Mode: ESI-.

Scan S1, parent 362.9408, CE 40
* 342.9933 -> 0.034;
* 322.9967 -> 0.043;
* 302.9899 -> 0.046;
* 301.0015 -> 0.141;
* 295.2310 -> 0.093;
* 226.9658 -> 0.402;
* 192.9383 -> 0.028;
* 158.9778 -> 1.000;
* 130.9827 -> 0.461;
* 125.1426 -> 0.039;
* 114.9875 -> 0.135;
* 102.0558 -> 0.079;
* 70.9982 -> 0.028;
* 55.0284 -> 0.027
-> Reads as inorganic or metal-containing ion. (p = 0.80). Elutes at 8.9 min.

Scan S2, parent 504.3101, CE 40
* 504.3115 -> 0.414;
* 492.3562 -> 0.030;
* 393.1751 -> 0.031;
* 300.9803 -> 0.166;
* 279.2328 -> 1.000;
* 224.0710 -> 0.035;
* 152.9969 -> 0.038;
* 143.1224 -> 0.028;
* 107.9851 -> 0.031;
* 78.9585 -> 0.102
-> C25H47NO7P-; most likely C25H48NO7P as [M-H]-. No structure assigned. Elutes at 8.9 min.

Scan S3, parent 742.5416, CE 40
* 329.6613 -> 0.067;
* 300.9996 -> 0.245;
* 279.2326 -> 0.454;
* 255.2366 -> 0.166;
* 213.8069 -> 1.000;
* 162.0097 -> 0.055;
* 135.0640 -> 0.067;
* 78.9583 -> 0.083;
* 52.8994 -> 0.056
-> Ion formula probably C41H77NO8P-. A better scan would help confirm this. Much of the strong signal is not assigned to this ion. Elutes at 8.9 min.

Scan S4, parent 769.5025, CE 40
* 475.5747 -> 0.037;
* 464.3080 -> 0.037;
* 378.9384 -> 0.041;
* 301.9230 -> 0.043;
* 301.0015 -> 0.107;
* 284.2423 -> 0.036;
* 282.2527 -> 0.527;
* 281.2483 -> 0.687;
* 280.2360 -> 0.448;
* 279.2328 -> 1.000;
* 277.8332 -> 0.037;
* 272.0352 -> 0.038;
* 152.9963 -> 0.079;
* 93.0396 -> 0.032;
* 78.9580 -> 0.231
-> Composition C42H74O10P-; not identified further. A better scan would help confirm this. The spectrum may be mixed. Elutes at 8.9 min.

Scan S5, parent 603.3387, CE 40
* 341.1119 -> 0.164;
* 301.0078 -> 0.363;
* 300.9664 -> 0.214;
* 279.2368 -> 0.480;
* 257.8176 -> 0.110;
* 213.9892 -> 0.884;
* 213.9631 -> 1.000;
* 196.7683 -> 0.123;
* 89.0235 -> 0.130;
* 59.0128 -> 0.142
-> Composition C30H51O12-; not identified further. A better scan would help confirm this. Much of the strong signal is not assigned to this ion. Elutes at 8.9 min.

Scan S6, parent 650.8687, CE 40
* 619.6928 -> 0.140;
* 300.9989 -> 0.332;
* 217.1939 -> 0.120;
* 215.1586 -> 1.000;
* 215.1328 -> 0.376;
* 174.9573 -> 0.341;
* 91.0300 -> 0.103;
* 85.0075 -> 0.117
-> Reads as inorganic or metal-containing ion. A better scan would help confirm this. (p = 0.78). Elutes at 8.9 min.

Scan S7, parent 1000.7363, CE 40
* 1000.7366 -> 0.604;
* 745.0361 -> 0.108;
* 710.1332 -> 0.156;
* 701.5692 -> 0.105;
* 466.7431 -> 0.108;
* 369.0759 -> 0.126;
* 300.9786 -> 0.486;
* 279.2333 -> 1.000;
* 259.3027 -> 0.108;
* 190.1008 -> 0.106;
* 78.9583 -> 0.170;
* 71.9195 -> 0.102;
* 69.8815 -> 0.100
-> Ion formula probably C59H103NO9P-. Elutes at 8.9 min.

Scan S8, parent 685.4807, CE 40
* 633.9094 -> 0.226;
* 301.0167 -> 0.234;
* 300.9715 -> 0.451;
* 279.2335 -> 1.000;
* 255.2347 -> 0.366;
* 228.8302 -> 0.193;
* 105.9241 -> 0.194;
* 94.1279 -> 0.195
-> Composition C38H70O8P-; not identified further. A better scan would help confirm this. Elutes at 8.9 min.

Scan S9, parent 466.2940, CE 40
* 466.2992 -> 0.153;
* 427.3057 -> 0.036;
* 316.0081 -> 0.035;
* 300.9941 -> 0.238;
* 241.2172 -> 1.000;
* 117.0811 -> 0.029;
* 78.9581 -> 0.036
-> Ion formula probably C22H45NO7P-. Elutes at 8.9 min.

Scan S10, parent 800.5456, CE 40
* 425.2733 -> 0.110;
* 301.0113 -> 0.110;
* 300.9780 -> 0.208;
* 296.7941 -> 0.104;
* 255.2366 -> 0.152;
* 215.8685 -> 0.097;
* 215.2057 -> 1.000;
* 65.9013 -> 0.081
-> Ion formula probably C43H79NO10P-. Much of the strong signal is not assigned to this ion. Elutes at 8.9 min.

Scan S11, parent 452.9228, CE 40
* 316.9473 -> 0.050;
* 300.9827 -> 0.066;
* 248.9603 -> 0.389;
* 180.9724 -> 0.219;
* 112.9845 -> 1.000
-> Reads as inorganic or metal-containing ion. (p = 0.80). Elutes at 8.9 min.

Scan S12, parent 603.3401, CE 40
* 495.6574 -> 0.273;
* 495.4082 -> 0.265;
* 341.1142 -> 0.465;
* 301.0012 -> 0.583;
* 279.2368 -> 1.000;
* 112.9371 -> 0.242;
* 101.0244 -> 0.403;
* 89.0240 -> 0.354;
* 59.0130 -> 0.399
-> Ion formula probably C30H51O12-. Much of the strong signal is not assigned to this ion. Elutes at 8.9 min.

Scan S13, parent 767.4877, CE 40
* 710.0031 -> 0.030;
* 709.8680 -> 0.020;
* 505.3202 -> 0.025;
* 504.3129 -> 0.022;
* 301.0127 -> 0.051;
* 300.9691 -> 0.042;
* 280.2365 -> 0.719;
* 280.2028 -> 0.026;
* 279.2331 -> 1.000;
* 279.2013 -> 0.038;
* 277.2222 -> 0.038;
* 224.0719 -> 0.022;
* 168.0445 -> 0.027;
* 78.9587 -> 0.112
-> Composition C42H72O10P-; not identified further. The spectrum may be mixed. Elutes at 8.9 min.

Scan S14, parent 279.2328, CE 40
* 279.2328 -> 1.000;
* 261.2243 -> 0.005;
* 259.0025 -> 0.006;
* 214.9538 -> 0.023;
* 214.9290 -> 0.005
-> Composition C18H31O2-; not identified further. Possibly formed in the source. Elutes at 8.9 min.

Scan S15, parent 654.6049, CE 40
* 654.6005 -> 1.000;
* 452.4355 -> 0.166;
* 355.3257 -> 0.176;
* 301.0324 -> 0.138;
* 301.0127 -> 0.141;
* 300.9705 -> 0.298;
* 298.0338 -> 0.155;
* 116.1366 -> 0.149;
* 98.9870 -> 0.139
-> Ion formula probably C40H80NO5-. Elutes at 8.9 min.

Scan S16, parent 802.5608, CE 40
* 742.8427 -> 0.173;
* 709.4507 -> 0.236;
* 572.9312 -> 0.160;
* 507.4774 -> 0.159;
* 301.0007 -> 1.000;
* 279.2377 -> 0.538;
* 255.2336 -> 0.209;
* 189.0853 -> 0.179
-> Composition C43H81NO10P-; not identified further. A better scan would help confirm this. Elutes at 8.9 min.

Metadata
Species: Triticum aestivum
Instrument: Thermo Q Exactive HF-X Orbitrap
Sample: material: grain; strain: Zhoumai 22; method: negative polarity, C18; extract: 80% methanol; cultivar: ZM22; sample source: wheat grains
Data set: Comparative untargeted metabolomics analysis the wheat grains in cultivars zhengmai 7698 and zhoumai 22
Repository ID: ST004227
